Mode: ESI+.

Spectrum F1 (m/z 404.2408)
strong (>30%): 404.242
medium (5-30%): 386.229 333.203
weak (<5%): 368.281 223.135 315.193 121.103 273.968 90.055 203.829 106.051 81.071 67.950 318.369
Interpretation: Best ion formula, uncertain: C21H35NNaO5+. This ion alone may not settle the call. It comes off at 18.2 min.

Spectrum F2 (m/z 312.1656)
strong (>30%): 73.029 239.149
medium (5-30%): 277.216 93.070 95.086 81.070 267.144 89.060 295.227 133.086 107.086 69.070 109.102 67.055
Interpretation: Fragments with one fitting formula: 133.086 C6H13O3+, 109.102 C8H13+, 107.086 C8H11+, 95.086 C7H11+, 93.070 C7H9+, 89.060 C4H9O2+, 81.070 C6H9+, 73.029 C3H5O2+, 69.070 C5H9+, 67.055 C5H7+. It comes off at 21.3 min.

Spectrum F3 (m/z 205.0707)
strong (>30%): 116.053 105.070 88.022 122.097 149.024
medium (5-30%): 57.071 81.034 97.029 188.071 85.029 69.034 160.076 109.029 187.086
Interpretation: The ion is C8H13O6+. It comes off at 18.5 min.

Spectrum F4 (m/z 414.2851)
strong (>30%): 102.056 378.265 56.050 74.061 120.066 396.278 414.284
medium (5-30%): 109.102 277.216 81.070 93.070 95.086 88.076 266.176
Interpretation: C22H40NO6+; most likely C22H39NO6 as [M+H]+. No structure assigned. Confidence 0.84. It comes off at 17.8 min.
Fragment ions: 414.284 = C22H40NO6+ (precursor); 378.265 = C22H36NO4+ (loss of 2 H2O); 277.216 = C18H29O2+; 266.176 = C15H24NO3+; 120.066 = C4H10NO3+; 109.102 = C8H13+; 102.056 = C4H8NO2+; 95.086 = C7H11+; 93.070 = C7H9+; 88.076 = C4H10NO+; 81.070 = C6H9+; 74.061 = C3H8NO+; 56.050 = C3H6N+

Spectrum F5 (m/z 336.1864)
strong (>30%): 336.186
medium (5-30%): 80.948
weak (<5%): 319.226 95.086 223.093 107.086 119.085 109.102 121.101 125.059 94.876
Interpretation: Fragments with one fitting formula: 107.086 C8H11+, 95.086 C7H11+. It comes off at 19.4 min.

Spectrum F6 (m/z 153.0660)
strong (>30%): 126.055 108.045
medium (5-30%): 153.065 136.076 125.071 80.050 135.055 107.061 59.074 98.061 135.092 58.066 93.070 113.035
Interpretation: C7H9N2O2+; most likely C7H8N2O2 as [M+H]+. No structure assigned. Confidence 0.82. It comes off at 19.8 min.
Fragment ions: 153.065 = C7H9N2O2+ (precursor); 135.055 = C7H7N2O+ (loss of H2O); 126.055 = C6H8NO2+ (loss of HCN); 125.071 = C6H9N2O+ (loss of CO); 113.035 = C4H5N2O2+ (loss of C3H4); 108.045 = C6H6NO+ (loss of CH3NO); 107.061 = C6H7N2+ (loss of CH2O2); 98.061 = C5H8NO+ (loss of C2HNO); 80.050 = C5H6N+ (loss of C2H3NO2)

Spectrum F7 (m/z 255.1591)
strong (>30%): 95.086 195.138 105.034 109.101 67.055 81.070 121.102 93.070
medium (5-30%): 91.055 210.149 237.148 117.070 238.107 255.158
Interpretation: C14H23O4+; most likely C14H22O4 as [M+H]+. No structure assigned. Confidence 0.84. It comes off at 18.2 min.
Fragment ions: 255.158 = C14H23O4+ (precursor); 195.138 = C12H19O2+ (loss of C2H4O2); 121.102 = C9H13+; 117.070 = C9H9+; 109.101 = C8H13+; 105.034 = C7H5O+; 95.086 = C7H11+; 93.070 = C7H9+; 91.055 = C7H7+; 81.070 = C6H9+; 67.055 = C5H7+

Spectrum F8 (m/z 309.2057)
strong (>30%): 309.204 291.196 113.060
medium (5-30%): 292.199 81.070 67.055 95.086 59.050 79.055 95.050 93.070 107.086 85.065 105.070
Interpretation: Mass differences fit H2O to 291.196. Fragments with one fitting formula: 113.060 C6H9O2+, 107.086 C8H11+, 105.070 C8H9+, 95.086 C7H11+, 95.050 C6H7O+, 93.070 C7H9+, 85.065 C5H9O+, 81.070 C6H9+, 79.055 C6H7+, 67.055 C5H7+, 59.050 C3H7O+. It comes off at 21.2 min.

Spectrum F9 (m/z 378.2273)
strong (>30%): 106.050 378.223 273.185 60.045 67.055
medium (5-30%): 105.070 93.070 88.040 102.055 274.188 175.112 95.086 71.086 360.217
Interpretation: Mass differences fit H2O to 360.217. Fragments with one fitting formula: 106.050 C3H8NO3+, 105.070 C8H9+, 102.055 C4H8NO2+, 95.086 C7H11+, 93.070 C7H9+, 88.040 C3H6NO2+, 71.086 C5H11+. It comes off at 18.8 min.

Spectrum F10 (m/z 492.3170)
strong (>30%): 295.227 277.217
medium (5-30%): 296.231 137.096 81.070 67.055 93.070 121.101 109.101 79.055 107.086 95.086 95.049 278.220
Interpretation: C24H46NO9+; most likely C24H42O9 as [M+NH4]+. No structure assigned. It comes off at 18.5 min.

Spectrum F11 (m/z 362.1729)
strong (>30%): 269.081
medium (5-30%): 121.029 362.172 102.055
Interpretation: The ion is C18H29KNO4+. This ion alone may not settle the call. Some main peaks are unassigned, so the spectrum may be mixed. It comes off at 17.9 min.

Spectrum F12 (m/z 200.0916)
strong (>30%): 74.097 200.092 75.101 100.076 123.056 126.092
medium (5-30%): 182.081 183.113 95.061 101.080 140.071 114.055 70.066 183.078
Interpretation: Best ion formula, uncertain: C9H14NO4+. It comes off at 19.4 min.

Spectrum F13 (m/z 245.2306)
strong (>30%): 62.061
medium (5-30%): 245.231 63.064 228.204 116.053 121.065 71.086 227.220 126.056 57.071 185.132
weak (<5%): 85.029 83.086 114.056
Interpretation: [M+H]+ of C14H29NO2; a weak lead is N-lauroylethanolamine, CCCCCCCCCCCC(=O)NCCO or something close to it. The selected precursor is its M+1 isotope peak. Confidence 0.67. It comes off at 21.7 min.

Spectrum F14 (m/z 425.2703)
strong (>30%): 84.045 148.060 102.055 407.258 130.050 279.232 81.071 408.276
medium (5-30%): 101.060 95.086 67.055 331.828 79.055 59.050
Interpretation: Fragments with one fitting formula: 130.050 C5H8NO3+, 102.055 C4H8NO2+, 101.060 C5H9O2+, 95.086 C7H11+, 84.045 C4H6NO+, 81.071 C6H9+, 79.055 C6H7+, 67.055 C5H7+. It comes off at 18.4 min.

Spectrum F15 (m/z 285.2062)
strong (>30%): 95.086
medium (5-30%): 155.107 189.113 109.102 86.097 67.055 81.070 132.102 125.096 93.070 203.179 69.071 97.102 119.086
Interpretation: Fragments with one fitting formula: 125.096 C8H13O+, 109.102 C8H13+, 97.102 C7H13+, 95.086 C7H11+, 93.070 C7H9+, 86.097 C5H12N+, 81.070 C6H9+, 69.071 C5H9+. It comes off at 17.9 min.

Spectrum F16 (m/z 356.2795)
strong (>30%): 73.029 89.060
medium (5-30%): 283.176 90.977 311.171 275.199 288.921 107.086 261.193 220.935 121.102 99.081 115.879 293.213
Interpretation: Ranked ion formulas (unconfirmed): C20H38NO4+ (43% of fragment height). Fragments with one fitting formula: 121.102 C9H13+, 107.086 C8H11+, 99.081 C6H11O+, 89.060 C4H9O2+, 73.029 C3H5O2+. It comes off at 19.2 min.

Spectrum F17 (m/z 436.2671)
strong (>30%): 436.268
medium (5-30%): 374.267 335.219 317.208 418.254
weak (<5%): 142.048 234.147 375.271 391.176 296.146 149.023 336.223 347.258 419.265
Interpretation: The ion is C22H39NNaO6+. This scan alone may not settle the call. It comes off at 18.2 min.

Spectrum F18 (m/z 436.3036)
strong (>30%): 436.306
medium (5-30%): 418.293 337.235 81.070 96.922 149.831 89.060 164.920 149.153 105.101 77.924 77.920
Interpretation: Best ion formula, uncertain: C23H43NNaO5+. It comes off at 21.7 min.

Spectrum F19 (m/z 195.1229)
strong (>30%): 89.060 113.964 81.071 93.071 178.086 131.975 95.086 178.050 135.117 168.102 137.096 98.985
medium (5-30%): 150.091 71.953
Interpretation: Best ion formula, uncertain: C8H19O5+. It comes off at 17.9 min.

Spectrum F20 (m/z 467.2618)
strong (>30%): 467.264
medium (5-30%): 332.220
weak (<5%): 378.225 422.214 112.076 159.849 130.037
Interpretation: Fragments with one fitting formula: 112.076 C6H10NO+. It comes off at 18.7 min.

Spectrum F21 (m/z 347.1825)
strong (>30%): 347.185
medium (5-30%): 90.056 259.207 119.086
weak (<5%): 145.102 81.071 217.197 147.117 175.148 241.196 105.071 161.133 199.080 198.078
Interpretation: Fragments with one fitting formula: 161.133 C12H17+, 147.117 C11H15+, 145.102 C11H13+, 119.086 C9H11+, 105.071 C8H9+, 90.056 C3H8NO2+. It comes off at 19.4 min.

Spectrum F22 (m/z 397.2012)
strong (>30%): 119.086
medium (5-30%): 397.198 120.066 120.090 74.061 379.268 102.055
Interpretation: The ion is C24H29O5+. This scan alone may not settle the call. Confidence 0.96. It comes off at 21.5 min.
Fragment ions: 397.198 = C24H29O5+ (precursor); 119.086 = C9H11+

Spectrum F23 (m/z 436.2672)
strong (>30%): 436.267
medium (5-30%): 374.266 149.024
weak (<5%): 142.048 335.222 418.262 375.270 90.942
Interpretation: C22H39NNaO6+; most likely C22H39NO6 as [M+Na]+. No structure assigned. It comes off at 18.9 min.

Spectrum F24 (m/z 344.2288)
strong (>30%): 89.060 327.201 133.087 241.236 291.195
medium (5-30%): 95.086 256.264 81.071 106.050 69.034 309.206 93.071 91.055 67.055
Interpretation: [M+NH4]+ of C14H30O8; a weak lead is heptaethylene glycol, OCCOCCOCCOCCOCCOCCOCCO or something close to it. Confidence 0.65. It comes off at 19.7 min.
Fragment ions: 133.087 = C6H13O3+; 95.086 = C7H11+; 93.071 = C7H9+; 91.055 = C7H7+; 89.060 = C4H9O2+; 81.071 = C6H9+; 69.034 = C4H5O+; 67.055 = C5H7+
Structure candidates for C14H30O8 [M+NH4]+, most likely first: heptaethylene glycol, OCCOCCOCCOCCOCCOCCOCCO: 0.43; none of these: 0.57

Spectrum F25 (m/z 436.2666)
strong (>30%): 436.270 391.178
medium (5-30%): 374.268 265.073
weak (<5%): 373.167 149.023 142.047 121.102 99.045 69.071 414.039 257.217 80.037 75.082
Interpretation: Fragments with one fitting formula: 121.102 C9H13+, 69.071 C5H9+. It comes off at 19.7 min.

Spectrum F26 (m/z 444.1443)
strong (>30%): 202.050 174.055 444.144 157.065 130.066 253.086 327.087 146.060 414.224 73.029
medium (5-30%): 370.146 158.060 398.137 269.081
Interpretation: C26H22NO6+; most likely C26H21NO6 as [M+H]+. No structure assigned. Confidence 0.90. It comes off at 18.1 min.
Fragment ions: 444.144 = C26H22NO6+ (precursor); 370.146 = C24H20NO3+ (loss of C2H2O3); 202.050 = C11H8NO3+; 174.055 = C10H8NO2+; 158.060 = C10H8NO+; 157.065 = C11H9O+; 146.060 = C9H8NO+; 130.066 = C9H8N+; 73.029 = C3H5O2+

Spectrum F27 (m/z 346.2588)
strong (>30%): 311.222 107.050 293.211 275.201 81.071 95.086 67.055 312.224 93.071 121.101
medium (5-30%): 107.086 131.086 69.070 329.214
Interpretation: C18H36NO5+; most likely C18H32O5 as [M+NH4]+. No structure assigned. Confidence 0.84. It comes off at 18.0 min.
Fragment ions: 293.211 = C18H29O3+ (loss of 2 H2O + NH3); 131.086 = C10H11+; 121.101 = C9H13+; 107.086 = C8H11+; 107.050 = C7H7O+; 95.086 = C7H11+; 93.071 = C7H9+; 81.071 = C6H9+; 69.070 = C5H9+; 67.055 = C5H7+

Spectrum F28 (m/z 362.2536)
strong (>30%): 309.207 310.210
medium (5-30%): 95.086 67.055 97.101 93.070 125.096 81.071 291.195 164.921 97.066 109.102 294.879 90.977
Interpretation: C18H36NO6+; most likely C18H32O6 as [M+NH4]+. No structure assigned. Confidence 0.89. It comes off at 18.5 min.
Fragment ions: 309.207 = C18H29O4+ (loss of 2 H2O + NH3); 125.096 = C8H13O+; 109.102 = C8H13+; 97.101 = C7H13+; 97.066 = C6H9O+; 95.086 = C7H11+; 93.070 = C7H9+; 81.071 = C6H9+; 67.055 = C5H7+

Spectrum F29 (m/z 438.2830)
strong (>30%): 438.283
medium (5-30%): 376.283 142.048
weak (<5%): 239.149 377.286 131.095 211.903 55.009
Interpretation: Best ion formula, uncertain: C22H41NNaO6+. Confidence 0.73. It comes off at 18.0 min.
Fragment ions: 438.283 = C22H41NNaO6+ (precursor); 376.283 = C21H39NNaO3+ (loss of CH2O3); 142.048 = C4H9NNaO3+

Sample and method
Sample origin: Cyrtopodium glutiniferum
Instrument: Q Exactive Plus
Study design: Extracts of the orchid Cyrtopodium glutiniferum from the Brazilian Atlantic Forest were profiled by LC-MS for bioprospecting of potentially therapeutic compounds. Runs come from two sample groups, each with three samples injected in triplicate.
Preparation in this study: Orchid extracts analysed on a Q Exactive Plus mass spectrometer.
Project: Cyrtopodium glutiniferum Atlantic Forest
